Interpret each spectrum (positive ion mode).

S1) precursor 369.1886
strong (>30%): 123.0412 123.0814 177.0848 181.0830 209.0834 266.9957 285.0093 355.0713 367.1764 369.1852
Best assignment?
By mass alone: 123.0814 C8H11O+. No formula scored well. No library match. Elutes at 9.1 min.

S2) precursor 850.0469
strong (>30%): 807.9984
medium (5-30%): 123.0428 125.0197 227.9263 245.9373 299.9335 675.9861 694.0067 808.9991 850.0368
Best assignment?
Losses from the precursor: C3H6 to 807.9984. No formula scored well. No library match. Elutes at 9.0 min.

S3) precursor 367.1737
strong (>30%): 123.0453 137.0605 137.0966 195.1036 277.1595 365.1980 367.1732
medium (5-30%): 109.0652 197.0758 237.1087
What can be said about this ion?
Tentative composition C17H28NaO7+. The call may need more than this one scan. Elutes at 8.9 min.

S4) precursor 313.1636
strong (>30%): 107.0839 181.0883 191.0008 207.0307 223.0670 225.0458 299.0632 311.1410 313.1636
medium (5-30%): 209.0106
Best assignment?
No formula scored well. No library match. Elutes at 9.1 min.

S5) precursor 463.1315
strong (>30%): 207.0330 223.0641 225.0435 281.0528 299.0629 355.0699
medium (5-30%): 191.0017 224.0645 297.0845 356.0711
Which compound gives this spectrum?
No formula scored well. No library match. Elutes at 9.0 min.

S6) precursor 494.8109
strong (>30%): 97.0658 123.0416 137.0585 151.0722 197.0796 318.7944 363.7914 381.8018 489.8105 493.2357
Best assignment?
By mass alone: 97.0658 C6H9O+. No formula scored well. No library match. Elutes at 9.2 min.

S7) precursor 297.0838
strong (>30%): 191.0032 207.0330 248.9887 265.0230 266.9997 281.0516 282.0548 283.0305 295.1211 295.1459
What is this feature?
No formula scored well. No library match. Elutes at 9.0 min.

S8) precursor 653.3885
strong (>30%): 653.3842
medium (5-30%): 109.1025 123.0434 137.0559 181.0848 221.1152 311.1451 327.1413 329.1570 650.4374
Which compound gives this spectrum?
Tentative composition C33H58NaO11+. (p = 0.58). Elutes at 9.0 min.
Peak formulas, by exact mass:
- 123.0434 = C7H7O2+
- 181.0848 = C8H14NaO3+
- 221.1152 = C11H18NaO3+
- 327.1413 = C14H24NaO7+
- 329.1570 = C14H26NaO7+
- 653.3842 = precursor

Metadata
Species: Eggerthella lenta
Mass spectrometer: maXis
Preparation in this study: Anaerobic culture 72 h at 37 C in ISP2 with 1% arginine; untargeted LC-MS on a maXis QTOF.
Method: maXis
Time: 72 h
Strain: A2
Setting: anaerobic, 37 C
Medium: ISP2 with 1% arginine
Dataset: UCSF E lenta cultures of 30 isolates
Keywords: culture
Accession: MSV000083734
